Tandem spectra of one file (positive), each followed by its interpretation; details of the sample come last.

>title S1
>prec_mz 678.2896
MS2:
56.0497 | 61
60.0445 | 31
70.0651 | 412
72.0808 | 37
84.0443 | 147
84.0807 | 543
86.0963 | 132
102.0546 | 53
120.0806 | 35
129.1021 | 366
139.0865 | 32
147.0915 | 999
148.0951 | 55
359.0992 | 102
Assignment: Small ions: 147.0915 C9H11N2+, 129.1021 C6H13N2O+, 102.0546 C4H8NO2+, 86.0963 C5H12N+, 84.0807 C5H10N+, 84.0443 C4H6NO+, 70.0651 C4H8N+, 56.0497 C3H6N+. Formula: undetermined. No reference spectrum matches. It comes off at 3.6 min.

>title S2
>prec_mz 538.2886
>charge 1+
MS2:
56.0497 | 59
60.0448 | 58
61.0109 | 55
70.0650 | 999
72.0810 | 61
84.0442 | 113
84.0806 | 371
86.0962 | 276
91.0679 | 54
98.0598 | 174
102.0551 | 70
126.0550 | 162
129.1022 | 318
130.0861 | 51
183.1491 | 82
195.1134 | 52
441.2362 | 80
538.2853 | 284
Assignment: Likely formula C25H39N5O8 ([M+H]+, ion C25H40N5O8+). Class: Polypeptides. It comes off at 3.7 min.
Possible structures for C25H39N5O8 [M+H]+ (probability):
CC(C)CC(NC(=O)C1CCCN1C(=O)C1CCCN1C(=O)C1CCCN1)C(=O)NC(CC(=O)O)C(=O)O (in silico) (0.09)
CCC(C)C(NC(=O)C1CCCN1C(=O)C1CCCN1C(=O)C1CCCN1)C(=O)NC(CC(=O)O)C(=O)O (in silico) (0.03)
something else (0.88)
Assigned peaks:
56.0497 C3H6N+
60.0448 C2H6NO+
70.0650 C4H8N+
72.0810 C4H10N+
84.0442 C4H6NO+
84.0806 C5H10N+
86.0962 C5H12N+
98.0598 C5H8NO+
102.0551 C4H8NO2+
126.0550 C6H8NO2+
129.1022 C6H13N2O+
130.0861 C6H12NO2+
183.1491 C10H19N2O+
195.1134 C10H15N2O2+
538.2853 precursor

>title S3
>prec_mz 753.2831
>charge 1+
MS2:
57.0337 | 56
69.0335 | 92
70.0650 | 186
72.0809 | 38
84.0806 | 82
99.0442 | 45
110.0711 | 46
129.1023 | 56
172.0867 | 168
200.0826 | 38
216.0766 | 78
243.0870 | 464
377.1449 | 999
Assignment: [2M+H]+ of C17H20N4O6; best candidate, uncertain: Riboflavin, Cc1cc2nc3c(=O)[nH]c(=O)nc-3n(CC(O)C(O)C(O)CO)c2cc1C. This ion alone may not settle the call. It comes off at 3.8 min.
Assigned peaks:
57.0337 C3H5O+
69.0335 C4H5O+
70.0650 C4H8N+
84.0806 C5H10N+
99.0442 C5H7O2+
110.0711 C5H8N3+
129.1023 C6H13N2O+
172.0867 C10H10N3+
216.0766 C11H10N3O2+

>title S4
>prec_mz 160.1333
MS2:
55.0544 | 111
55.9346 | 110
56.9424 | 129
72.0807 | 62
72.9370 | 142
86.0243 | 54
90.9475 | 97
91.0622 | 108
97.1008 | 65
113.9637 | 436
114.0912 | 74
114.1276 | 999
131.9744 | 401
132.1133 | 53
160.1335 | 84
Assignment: Ion formula C8H18NO2+; adduct and structure open. It comes off at 3.9 min.

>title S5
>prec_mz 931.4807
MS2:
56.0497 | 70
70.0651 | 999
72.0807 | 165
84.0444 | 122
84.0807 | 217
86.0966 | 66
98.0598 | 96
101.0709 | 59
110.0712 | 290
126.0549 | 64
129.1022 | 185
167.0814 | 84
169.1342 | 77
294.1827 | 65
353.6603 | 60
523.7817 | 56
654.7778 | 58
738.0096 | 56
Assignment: Small ions: 167.0814 C8H11N2O2+, 129.1022 C6H13N2O+, 126.0549 C6H8NO2+, 110.0712 C5H8N3+, 101.0709 C4H9N2O+, 98.0598 C5H8NO+, 86.0966 C5H12N+, 84.0807 C5H10N+, 84.0444 C4H6NO+, 72.0807 C4H10N+, 70.0651 C4H8N+, 56.0497 C3H6N+. Formula: undetermined. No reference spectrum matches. It comes off at 3.9 min.

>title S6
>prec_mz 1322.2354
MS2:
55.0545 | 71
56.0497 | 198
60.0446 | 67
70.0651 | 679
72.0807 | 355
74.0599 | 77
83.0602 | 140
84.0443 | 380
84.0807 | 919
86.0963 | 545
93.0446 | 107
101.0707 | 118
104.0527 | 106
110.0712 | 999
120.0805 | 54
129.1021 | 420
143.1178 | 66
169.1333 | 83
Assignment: Small ions: 169.1333 C9H17N2O+, 143.1178 C7H15N2O+, 129.1021 C6H13N2O+, 120.0805 C8H10N+, 110.0712 C5H8N3+, 101.0707 C4H9N2O+, 93.0446 C5H5N2+, 86.0963 C5H12N+, 84.0807 C5H10N+, 84.0443 C4H6NO+, 83.0602 C4H7N2+, 74.0599 C3H8NO+, 72.0807 C4H10N+, 70.0651 C4H8N+, 60.0446 C2H6NO+, 56.0497 C3H6N+, 55.0545 C4H7+. Formula: undetermined. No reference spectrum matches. It comes off at 4.2 min.

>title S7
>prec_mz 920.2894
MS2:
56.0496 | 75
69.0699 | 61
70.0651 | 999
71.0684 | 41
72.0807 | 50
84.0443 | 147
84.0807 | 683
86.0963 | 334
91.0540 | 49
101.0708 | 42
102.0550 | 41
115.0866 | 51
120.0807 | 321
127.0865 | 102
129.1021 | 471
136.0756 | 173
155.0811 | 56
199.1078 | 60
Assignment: Small ions: 155.0811 C7H11N2O2+, 136.0756 C8H10NO+, 129.1021 C6H13N2O+, 127.0865 C6H11N2O+, 120.0807 C8H10N+, 115.0866 C5H11N2O+, 86.0963 C5H12N+, 84.0807 C5H10N+, 84.0443 C4H6NO+, 70.0651 C4H8N+, 69.0699 C5H9+, 56.0496 C3H6N+. Formula: undetermined. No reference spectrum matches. It comes off at 4.5 min.

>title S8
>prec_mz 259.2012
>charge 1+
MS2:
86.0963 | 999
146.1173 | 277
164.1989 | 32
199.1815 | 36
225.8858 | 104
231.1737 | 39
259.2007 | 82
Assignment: [M+H]+ of C13H26N2O3; a weak lead is Leu-leu-ome, COC(=O)C(CC(C)C)NC(=O)C(N)CC(C)C or something close to it. Class: Carboxylic acids and derivatives. It comes off at 4.5 min.
Possible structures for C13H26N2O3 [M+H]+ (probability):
Leu-leu-ome, COC(=O)C(CC(C)C)NC(=O)C(N)CC(C)C (0.52)
something else (0.48)
Assigned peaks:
86.0963 C5H12N+ loss of C8H15NO3
146.1173 C7H16NO2+ loss of C6H11NO
259.2007 precursor

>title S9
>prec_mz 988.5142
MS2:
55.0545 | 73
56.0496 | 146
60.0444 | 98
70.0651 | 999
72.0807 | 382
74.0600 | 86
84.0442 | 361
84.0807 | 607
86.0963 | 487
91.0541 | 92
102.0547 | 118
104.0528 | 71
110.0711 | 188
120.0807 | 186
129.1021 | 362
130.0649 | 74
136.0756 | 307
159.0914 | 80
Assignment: Tentative composition C50H70N9O12+. This ion alone may not settle the call. It comes off at 4.7 min.
Assigned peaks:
55.0545 C4H7+
56.0496 C3H6N+
60.0444 C2H6NO+
70.0651 C4H8N+
72.0807 C4H10N+
74.0600 C3H8NO+
84.0442 C4H6NO+
84.0807 C5H10N+
86.0963 C5H12N+
91.0541 C7H7+
102.0547 C4H8NO2+
110.0711 C5H8N3+
120.0807 C8H10N+
129.1021 C6H13N2O+
130.0649 C9H8N+
136.0756 C8H10NO+
159.0914 C10H11N2+

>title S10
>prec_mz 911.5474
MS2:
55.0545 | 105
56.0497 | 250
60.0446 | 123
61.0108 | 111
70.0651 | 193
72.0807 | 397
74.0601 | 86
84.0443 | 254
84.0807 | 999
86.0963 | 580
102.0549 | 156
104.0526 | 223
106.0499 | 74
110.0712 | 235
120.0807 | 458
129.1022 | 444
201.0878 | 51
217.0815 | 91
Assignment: Small ions: 129.1022 C6H13N2O+, 120.0807 C8H10N+, 110.0712 C5H8N3+, 106.0499 C3H8NO3+, 102.0549 C4H8NO2+, 86.0963 C5H12N+, 84.0807 C5H10N+, 84.0443 C4H6NO+, 74.0601 C3H8NO+, 72.0807 C4H10N+, 70.0651 C4H8N+, 60.0446 C2H6NO+, 56.0497 C3H6N+, 55.0545 C4H7+. Formula: undetermined. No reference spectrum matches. It comes off at 4.7 min.

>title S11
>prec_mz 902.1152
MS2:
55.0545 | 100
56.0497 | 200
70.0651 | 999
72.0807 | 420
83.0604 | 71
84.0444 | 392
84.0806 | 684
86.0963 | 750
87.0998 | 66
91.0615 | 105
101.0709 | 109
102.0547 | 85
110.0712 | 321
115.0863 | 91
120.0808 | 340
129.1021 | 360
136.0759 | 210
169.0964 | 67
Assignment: Small ions: 136.0759 C8H10NO+, 129.1021 C6H13N2O+, 120.0808 C8H10N+, 115.0863 C5H11N2O+, 110.0712 C5H8N3+, 102.0547 C4H8NO2+, 101.0709 C4H9N2O+, 86.0963 C5H12N+, 84.0806 C5H10N+, 84.0444 C4H6NO+, 83.0604 C4H7N2+, 72.0807 C4H10N+, 70.0651 C4H8N+, 56.0497 C3H6N+, 55.0545 C4H7+. Formula: undetermined. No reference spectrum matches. It comes off at 4.8 min.

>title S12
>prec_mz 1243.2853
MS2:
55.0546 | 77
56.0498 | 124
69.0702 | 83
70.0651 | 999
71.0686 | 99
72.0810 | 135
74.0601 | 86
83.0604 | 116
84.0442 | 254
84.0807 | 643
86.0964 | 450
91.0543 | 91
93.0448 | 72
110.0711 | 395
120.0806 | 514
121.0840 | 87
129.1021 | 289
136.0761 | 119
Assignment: Small ions: 136.0761 C8H10NO+, 129.1021 C6H13N2O+, 120.0806 C8H10N+, 110.0711 C5H8N3+, 93.0448 C5H5N2+, 91.0543 C7H7+, 86.0964 C5H12N+, 84.0807 C5H10N+, 84.0442 C4H6NO+, 83.0604 C4H7N2+, 74.0601 C3H8NO+, 72.0810 C4H10N+, 70.0651 C4H8N+, 69.0702 C5H9+, 56.0498 C3H6N+, 55.0546 C4H7+. Formula: undetermined. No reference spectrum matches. It comes off at 4.8 min.

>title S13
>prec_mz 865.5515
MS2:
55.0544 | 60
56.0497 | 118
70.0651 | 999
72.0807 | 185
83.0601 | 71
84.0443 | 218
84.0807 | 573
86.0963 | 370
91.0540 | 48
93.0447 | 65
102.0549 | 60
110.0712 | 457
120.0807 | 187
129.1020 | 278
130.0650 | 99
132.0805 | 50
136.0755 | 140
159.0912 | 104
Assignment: Tentative composition C44H74N8NaO8+. This ion alone may not settle the call. It comes off at 4.8 min.
Assigned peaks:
55.0544 C4H7+
56.0497 C3H6N+
70.0651 C4H8N+
72.0807 C4H10N+
83.0601 C4H7N2+
84.0443 C4H6NO+
84.0807 C5H10N+
86.0963 C5H12N+
91.0540 C7H7+
93.0447 C5H5N2+
102.0549 C4H8NO2+
110.0712 C5H8N3+
120.0807 C8H10N+
129.1020 C6H13N2O+
130.0650 C9H8N+
132.0805 C9H10N+
136.0755 C8H10NO+
159.0912 C10H11N2+

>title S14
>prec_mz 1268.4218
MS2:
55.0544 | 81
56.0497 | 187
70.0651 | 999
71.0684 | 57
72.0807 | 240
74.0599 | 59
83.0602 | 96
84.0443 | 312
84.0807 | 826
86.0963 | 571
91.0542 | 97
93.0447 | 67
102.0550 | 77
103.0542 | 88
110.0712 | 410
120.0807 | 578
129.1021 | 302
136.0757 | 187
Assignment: Small ions: 136.0757 C8H10NO+, 129.1021 C6H13N2O+, 120.0807 C8H10N+, 110.0712 C5H8N3+, 103.0542 C8H7+, 102.0550 C4H8NO2+, 93.0447 C5H5N2+, 91.0542 C7H7+, 86.0963 C5H12N+, 84.0807 C5H10N+, 84.0443 C4H6NO+, 83.0602 C4H7N2+, 74.0599 C3H8NO+, 72.0807 C4H10N+, 70.0651 C4H8N+, 56.0497 C3H6N+, 55.0544 C4H7+. Formula: undetermined. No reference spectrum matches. It comes off at 4.9 min.

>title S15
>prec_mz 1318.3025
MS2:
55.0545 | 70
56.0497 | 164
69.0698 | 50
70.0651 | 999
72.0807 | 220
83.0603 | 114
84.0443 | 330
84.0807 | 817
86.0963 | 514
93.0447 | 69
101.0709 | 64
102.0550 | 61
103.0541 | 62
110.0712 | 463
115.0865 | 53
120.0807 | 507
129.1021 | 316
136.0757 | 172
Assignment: Small ions: 136.0757 C8H10NO+, 129.1021 C6H13N2O+, 120.0807 C8H10N+, 115.0865 C5H11N2O+, 110.0712 C5H8N3+, 103.0541 C8H7+, 102.0550 C4H8NO2+, 101.0709 C4H9N2O+, 93.0447 C5H5N2+, 86.0963 C5H12N+, 84.0807 C5H10N+, 84.0443 C4H6NO+, 83.0603 C4H7N2+, 72.0807 C4H10N+, 70.0651 C4H8N+, 56.0497 C3H6N+, 55.0545 C4H7+. Formula: undetermined. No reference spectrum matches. It comes off at 4.9 min.

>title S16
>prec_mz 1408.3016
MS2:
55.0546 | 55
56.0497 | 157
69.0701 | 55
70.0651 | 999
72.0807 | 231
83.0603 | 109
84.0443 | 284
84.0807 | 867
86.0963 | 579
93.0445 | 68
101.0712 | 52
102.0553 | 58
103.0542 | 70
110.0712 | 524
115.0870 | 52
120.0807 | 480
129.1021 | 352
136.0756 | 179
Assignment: Small ions: 136.0756 C8H10NO+, 129.1021 C6H13N2O+, 120.0807 C8H10N+, 115.0870 C5H11N2O+, 110.0712 C5H8N3+, 103.0542 C8H7+, 102.0553 C4H8NO2+, 101.0712 C4H9N2O+, 93.0445 C5H5N2+, 86.0963 C5H12N+, 84.0807 C5H10N+, 84.0443 C4H6NO+, 83.0603 C4H7N2+, 72.0807 C4H10N+, 70.0651 C4H8N+, 69.0701 C5H9+, 56.0497 C3H6N+, 55.0546 C4H7+. Formula: undetermined. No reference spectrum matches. It comes off at 4.9 min.

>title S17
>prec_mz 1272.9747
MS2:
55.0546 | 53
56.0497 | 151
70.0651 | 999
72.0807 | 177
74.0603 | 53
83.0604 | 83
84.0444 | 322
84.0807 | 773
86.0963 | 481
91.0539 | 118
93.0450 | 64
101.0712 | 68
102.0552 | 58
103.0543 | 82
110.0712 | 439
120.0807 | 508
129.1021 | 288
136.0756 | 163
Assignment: Small ions: 136.0756 C8H10NO+, 129.1021 C6H13N2O+, 120.0807 C8H10N+, 110.0712 C5H8N3+, 103.0543 C8H7+, 102.0552 C4H8NO2+, 101.0712 C4H9N2O+, 93.0450 C5H5N2+, 91.0539 C7H7+, 86.0963 C5H12N+, 84.0807 C5H10N+, 84.0444 C4H6NO+, 83.0604 C4H7N2+, 74.0603 C3H8NO+, 72.0807 C4H10N+, 70.0651 C4H8N+, 56.0497 C3H6N+, 55.0546 C4H7+. Formula: undetermined. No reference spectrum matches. It comes off at 4.9 min.

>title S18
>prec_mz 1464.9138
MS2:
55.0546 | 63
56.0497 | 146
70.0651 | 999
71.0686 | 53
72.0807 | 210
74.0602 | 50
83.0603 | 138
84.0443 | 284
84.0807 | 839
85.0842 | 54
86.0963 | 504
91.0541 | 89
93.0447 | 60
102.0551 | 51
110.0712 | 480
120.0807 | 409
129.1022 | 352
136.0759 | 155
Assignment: Small ions: 136.0759 C8H10NO+, 129.1022 C6H13N2O+, 120.0807 C8H10N+, 110.0712 C5H8N3+, 102.0551 C4H8NO2+, 93.0447 C5H5N2+, 91.0541 C7H7+, 86.0963 C5H12N+, 84.0807 C5H10N+, 84.0443 C4H6NO+, 83.0603 C4H7N2+, 74.0602 C3H8NO+, 72.0807 C4H10N+, 70.0651 C4H8N+, 56.0497 C3H6N+, 55.0546 C4H7+. Formula: undetermined. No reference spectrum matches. It comes off at 4.9 min.

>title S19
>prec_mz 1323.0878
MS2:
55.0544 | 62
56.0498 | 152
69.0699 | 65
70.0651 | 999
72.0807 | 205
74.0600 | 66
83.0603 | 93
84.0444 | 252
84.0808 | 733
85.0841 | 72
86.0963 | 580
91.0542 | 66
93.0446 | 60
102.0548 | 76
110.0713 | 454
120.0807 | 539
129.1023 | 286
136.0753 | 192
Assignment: Small ions: 136.0753 C8H10NO+, 129.1023 C6H13N2O+, 120.0807 C8H10N+, 110.0713 C5H8N3+, 102.0548 C4H8NO2+, 93.0446 C5H5N2+, 91.0542 C7H7+, 86.0963 C5H12N+, 84.0808 C5H10N+, 84.0444 C4H6NO+, 83.0603 C4H7N2+, 74.0600 C3H8NO+, 72.0807 C4H10N+, 70.0651 C4H8N+, 69.0699 C5H9+, 56.0498 C3H6N+, 55.0544 C4H7+. Formula: undetermined. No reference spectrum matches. It comes off at 5.0 min.

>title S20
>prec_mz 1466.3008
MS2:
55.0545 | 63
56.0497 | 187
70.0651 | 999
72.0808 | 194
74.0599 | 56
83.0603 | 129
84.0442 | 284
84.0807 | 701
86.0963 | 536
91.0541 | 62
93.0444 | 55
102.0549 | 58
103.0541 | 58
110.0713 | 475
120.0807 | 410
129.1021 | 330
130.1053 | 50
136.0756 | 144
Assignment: Small ions: 136.0756 C8H10NO+, 129.1021 C6H13N2O+, 120.0807 C8H10N+, 110.0713 C5H8N3+, 103.0541 C8H7+, 102.0549 C4H8NO2+, 93.0444 C5H5N2+, 91.0541 C7H7+, 86.0963 C5H12N+, 84.0807 C5H10N+, 84.0442 C4H6NO+, 83.0603 C4H7N2+, 74.0599 C3H8NO+, 72.0808 C4H10N+, 70.0651 C4H8N+, 56.0497 C3H6N+, 55.0545 C4H7+. Formula: undetermined. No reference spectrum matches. It comes off at 5.0 min.

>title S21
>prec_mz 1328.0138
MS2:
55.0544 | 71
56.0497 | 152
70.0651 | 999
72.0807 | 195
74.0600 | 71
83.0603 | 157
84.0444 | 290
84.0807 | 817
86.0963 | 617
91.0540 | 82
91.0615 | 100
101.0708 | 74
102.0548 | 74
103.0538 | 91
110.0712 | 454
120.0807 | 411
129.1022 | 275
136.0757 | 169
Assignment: Small ions: 136.0757 C8H10NO+, 129.1022 C6H13N2O+, 120.0807 C8H10N+, 110.0712 C5H8N3+, 103.0538 C8H7+, 102.0548 C4H8NO2+, 101.0708 C4H9N2O+, 91.0540 C7H7+, 86.0963 C5H12N+, 84.0807 C5H10N+, 84.0444 C4H6NO+, 83.0603 C4H7N2+, 74.0600 C3H8NO+, 72.0807 C4H10N+, 70.0651 C4H8N+, 56.0497 C3H6N+, 55.0544 C4H7+. Formula: undetermined. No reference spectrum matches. It comes off at 5.0 min.

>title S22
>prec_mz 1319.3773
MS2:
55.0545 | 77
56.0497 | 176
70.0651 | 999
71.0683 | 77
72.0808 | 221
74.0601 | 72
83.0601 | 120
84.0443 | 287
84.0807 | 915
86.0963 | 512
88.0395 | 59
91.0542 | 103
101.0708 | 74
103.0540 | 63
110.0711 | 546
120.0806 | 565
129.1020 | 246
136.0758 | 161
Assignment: Small ions: 136.0758 C8H10NO+, 129.1020 C6H13N2O+, 120.0806 C8H10N+, 110.0711 C5H8N3+, 103.0540 C8H7+, 101.0708 C4H9N2O+, 91.0542 C7H7+, 88.0395 C3H6NO2+, 86.0963 C5H12N+, 84.0807 C5H10N+, 84.0443 C4H6NO+, 83.0601 C4H7N2+, 74.0601 C3H8NO+, 72.0808 C4H10N+, 70.0651 C4H8N+, 56.0497 C3H6N+, 55.0545 C4H7+. Formula: undetermined. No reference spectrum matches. It comes off at 5.0 min.

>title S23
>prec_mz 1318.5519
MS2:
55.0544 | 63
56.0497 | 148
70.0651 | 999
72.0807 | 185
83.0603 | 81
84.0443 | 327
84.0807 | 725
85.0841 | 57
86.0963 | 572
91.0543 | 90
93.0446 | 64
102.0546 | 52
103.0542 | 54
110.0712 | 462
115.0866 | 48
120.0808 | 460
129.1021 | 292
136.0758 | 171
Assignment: Small ions: 136.0758 C8H10NO+, 129.1021 C6H13N2O+, 120.0808 C8H10N+, 110.0712 C5H8N3+, 103.0542 C8H7+, 102.0546 C4H8NO2+, 93.0446 C5H5N2+, 91.0543 C7H7+, 86.0963 C5H12N+, 84.0807 C5H10N+, 84.0443 C4H6NO+, 83.0603 C4H7N2+, 72.0807 C4H10N+, 70.0651 C4H8N+, 56.0497 C3H6N+, 55.0544 C4H7+. Formula: undetermined. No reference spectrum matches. It comes off at 5.0 min.

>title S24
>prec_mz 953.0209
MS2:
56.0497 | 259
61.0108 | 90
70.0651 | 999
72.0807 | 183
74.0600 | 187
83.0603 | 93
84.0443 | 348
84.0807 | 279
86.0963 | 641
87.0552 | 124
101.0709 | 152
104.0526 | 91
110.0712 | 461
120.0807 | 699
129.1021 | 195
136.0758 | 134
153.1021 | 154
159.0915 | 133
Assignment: Small ions: 159.0915 C10H11N2+, 153.1021 C8H13N2O+, 136.0758 C8H10NO+, 129.1021 C6H13N2O+, 120.0807 C8H10N+, 110.0712 C5H8N3+, 101.0709 C4H9N2O+, 87.0552 C3H7N2O+, 86.0963 C5H12N+, 84.0807 C5H10N+, 84.0443 C4H6NO+, 83.0603 C4H7N2+, 74.0600 C3H8NO+, 72.0807 C4H10N+, 70.0651 C4H8N+, 56.0497 C3H6N+. Formula: undetermined. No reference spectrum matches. It comes off at 5.0 min.

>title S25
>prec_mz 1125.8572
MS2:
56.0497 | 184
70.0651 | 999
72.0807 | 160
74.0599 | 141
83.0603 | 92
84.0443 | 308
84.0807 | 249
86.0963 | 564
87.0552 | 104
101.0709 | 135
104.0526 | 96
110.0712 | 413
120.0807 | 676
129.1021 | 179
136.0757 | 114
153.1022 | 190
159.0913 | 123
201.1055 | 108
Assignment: Small ions: 159.0913 C10H11N2+, 153.1022 C8H13N2O+, 136.0757 C8H10NO+, 129.1021 C6H13N2O+, 120.0807 C8H10N+, 110.0712 C5H8N3+, 101.0709 C4H9N2O+, 87.0552 C3H7N2O+, 86.0963 C5H12N+, 84.0807 C5H10N+, 84.0443 C4H6NO+, 83.0603 C4H7N2+, 74.0599 C3H8NO+, 72.0807 C4H10N+, 70.0651 C4H8N+, 56.0497 C3H6N+. Formula: undetermined. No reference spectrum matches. It comes off at 5.0 min.

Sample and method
Sample origin: Mus musculus
Instrument: Q Exactive
Preparation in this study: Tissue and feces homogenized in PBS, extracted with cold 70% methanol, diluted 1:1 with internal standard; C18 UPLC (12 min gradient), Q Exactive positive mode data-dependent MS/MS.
This injection: genotype: Baat knockout; extract: 70% methanol; material: kidney
Study: BAAT knockout mouse metabolome
Repository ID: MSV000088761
